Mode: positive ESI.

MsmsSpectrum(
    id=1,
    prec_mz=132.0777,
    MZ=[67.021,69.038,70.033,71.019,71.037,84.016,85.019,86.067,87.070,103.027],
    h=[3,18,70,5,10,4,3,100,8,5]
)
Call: Composition C4H10N3O2+; not identified further. This scan alone may not settle the call. Much of the strong signal is not assigned to this ion. Eluted at 22 s.

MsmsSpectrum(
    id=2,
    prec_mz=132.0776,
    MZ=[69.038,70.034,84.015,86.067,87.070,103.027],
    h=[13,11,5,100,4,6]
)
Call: C4H10N3O2+; most likely C4H9N3O2 as [M+H]+. No structure assigned. Much of the strong signal is not assigned to this ion. Eluted at 23 s.

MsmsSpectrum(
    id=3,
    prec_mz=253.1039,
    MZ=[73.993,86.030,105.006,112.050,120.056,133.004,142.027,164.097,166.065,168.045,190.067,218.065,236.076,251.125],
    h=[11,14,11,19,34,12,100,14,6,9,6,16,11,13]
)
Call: Precursor loses NH3 to 236.076. Small ions: 120.056 C6H6N3+. Eluted at 26 s.

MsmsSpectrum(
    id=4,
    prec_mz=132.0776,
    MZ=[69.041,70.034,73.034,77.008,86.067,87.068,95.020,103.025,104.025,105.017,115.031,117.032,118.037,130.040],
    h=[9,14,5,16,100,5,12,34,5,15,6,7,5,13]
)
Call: C4H10N3O2+; most likely C4H9N3O2 as [M+H]+. No structure assigned. Much of the strong signal is not assigned to this ion. Eluted at 28 s.

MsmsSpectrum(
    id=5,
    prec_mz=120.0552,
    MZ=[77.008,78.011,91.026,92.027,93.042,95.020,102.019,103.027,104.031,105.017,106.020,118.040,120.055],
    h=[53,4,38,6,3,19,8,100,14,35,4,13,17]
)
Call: Unassigned. Eluted at 28 s.

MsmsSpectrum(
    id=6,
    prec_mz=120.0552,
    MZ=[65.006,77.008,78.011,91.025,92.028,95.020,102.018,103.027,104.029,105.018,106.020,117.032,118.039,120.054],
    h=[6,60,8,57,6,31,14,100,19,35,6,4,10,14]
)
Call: Small ions: 118.039 C6H4N3+. Eluted at 30 s.

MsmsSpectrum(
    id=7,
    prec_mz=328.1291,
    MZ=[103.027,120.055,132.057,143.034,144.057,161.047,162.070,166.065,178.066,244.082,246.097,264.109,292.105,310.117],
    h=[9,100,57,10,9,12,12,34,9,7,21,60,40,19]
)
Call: Precursor loses H2O to 310.117. Small ions: 120.055 C6H6N3+. Eluted at 30 s.

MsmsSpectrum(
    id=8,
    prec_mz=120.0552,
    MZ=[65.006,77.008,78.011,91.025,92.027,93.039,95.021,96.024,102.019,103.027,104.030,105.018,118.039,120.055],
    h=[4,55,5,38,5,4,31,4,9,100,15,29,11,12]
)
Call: Small ions: 118.039 C6H4N3+. Eluted at 31 s.

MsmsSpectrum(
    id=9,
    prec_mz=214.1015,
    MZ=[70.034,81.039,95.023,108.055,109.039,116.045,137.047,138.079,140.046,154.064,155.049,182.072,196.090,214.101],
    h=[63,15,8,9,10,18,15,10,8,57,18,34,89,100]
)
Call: Precursor loses H2O to 196.090. Small ions: 109.039 C5H5N2O+, 108.055 C5H6N3+. Eluted at 31 s.

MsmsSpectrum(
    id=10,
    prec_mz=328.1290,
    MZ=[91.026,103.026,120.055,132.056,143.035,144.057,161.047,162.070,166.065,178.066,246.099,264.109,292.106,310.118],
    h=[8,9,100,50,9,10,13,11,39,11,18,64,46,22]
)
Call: Precursor loses H2O to 310.118, 2 H2O to 292.106. Candidate ion formulas, none certain: C17H18N3O4+ (79% of fragment height). The first would be C17H17N3O4 as [M+H]+. Assuming C17H18N3O4+: peaks explained: 310.118 C17H16N3O3+, 178.066 C13H8N+, 166.065 C12H8N+, 143.035 C6H7O4+, 132.056 C7H6N3+, 120.055 C6H6N3+. Eluted at 31 s.

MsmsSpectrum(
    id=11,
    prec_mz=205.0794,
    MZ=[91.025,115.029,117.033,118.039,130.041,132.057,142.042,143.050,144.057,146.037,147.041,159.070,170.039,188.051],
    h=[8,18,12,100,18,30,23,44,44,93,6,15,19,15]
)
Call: Precursor loses NH3 to 188.051. Eluted at 32 s.

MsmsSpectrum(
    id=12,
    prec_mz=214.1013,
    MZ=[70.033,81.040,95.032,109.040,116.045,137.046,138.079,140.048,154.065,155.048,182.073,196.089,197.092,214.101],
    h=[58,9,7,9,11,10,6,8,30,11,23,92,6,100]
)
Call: Precursor loses H2O to 196.089. Small ions: 109.040 C5H5N2O+. Eluted at 33 s.

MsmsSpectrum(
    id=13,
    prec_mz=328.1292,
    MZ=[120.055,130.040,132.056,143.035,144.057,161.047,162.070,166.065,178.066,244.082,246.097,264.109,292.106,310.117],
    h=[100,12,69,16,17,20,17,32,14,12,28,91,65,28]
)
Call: Precursor loses H2O to 310.117. Small ions: 120.055 C6H6N3+. Eluted at 36 s.

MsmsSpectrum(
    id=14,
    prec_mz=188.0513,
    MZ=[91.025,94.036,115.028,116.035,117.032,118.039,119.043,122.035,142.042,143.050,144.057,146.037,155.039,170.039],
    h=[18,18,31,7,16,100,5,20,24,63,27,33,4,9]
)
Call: Unknown. Eluted at 36 s.

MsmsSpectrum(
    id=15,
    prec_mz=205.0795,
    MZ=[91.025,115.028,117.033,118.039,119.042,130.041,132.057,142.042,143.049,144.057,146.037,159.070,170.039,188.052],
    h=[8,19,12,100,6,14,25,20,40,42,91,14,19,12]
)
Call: Precursor loses NH3 to 188.052. Eluted at 36 s.

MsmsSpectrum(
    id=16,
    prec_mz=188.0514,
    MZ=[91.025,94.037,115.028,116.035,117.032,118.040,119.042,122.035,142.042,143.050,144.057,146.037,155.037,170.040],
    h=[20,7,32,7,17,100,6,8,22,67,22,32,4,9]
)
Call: Unknown. Eluted at 37 s.

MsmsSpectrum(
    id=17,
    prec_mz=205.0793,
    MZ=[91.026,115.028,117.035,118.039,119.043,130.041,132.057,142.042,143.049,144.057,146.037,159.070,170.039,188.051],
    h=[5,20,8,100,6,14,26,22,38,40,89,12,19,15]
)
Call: Precursor loses NH3 to 188.051. Eluted at 37 s.

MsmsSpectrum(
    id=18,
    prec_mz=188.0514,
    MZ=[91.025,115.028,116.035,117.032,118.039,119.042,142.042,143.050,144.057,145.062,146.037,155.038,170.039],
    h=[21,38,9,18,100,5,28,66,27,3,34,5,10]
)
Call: Not annotated. Eluted at 40 s.

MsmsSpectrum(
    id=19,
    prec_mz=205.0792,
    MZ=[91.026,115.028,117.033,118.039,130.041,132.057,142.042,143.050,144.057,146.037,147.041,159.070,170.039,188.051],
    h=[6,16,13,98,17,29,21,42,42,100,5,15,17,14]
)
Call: Precursor loses NH3 to 188.051. Eluted at 41 s.

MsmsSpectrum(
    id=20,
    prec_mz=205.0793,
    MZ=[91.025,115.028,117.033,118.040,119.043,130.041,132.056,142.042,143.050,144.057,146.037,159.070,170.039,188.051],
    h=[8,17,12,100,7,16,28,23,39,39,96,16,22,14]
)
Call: Precursor loses NH3 to 188.051. Eluted at 42 s.

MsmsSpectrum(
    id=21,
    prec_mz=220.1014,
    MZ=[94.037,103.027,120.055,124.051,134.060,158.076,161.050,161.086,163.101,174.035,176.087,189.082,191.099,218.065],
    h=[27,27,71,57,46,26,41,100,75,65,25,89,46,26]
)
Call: No confident match or formula. Eluted at 43 s.

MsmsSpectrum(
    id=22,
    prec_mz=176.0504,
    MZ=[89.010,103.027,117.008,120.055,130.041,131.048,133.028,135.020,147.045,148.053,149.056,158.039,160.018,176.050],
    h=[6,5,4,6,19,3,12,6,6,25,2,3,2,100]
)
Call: Precursor loses H2O to 158.039. Eluted at 43 s.

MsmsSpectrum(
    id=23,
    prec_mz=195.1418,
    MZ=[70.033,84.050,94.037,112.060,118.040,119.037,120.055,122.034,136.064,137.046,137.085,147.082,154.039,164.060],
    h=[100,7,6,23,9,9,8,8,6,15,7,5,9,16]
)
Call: No confident match or formula. Eluted at 49 s.

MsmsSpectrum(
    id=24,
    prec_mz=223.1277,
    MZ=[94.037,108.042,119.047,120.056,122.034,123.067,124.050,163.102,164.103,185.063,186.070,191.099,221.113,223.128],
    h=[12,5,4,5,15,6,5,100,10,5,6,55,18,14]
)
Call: Small ions: 124.050 C5H6N3O+. Eluted at 49 s.

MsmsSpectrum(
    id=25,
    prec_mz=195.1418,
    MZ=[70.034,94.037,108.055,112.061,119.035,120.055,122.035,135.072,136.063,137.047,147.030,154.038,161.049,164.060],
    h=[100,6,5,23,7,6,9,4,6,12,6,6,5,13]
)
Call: Unknown. Eluted at 52 s.

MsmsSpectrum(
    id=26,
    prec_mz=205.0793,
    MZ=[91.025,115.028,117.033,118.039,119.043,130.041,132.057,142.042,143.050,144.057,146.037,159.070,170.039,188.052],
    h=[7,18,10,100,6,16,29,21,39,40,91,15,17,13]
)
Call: Precursor loses NH3 to 188.052. Eluted at 56 s.

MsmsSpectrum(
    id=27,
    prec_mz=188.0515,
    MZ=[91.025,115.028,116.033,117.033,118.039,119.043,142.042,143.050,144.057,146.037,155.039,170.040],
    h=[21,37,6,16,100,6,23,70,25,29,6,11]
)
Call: Precursor loses H2O to 170.040. Eluted at 58 s.

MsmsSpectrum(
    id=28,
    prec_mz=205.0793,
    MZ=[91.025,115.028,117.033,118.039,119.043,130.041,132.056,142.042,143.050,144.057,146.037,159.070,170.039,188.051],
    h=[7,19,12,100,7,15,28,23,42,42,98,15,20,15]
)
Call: Precursor loses NH3 to 188.051. Eluted at 60 s.

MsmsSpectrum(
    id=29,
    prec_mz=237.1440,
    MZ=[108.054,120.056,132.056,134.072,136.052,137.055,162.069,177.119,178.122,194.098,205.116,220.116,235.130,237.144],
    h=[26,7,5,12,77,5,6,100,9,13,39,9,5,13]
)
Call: Precursor loses CH4O to 205.116. Small ions: 120.056 C6H6N3+. Eluted at 60 s.

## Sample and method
Species named by the depositors: Several mushrooms species
Instrument: impact HD
Setting: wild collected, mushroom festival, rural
Material: mushroom fruiting body tissue
Extract: methanol
Project: Mount Pisgah Mushrooms 2019 Samples
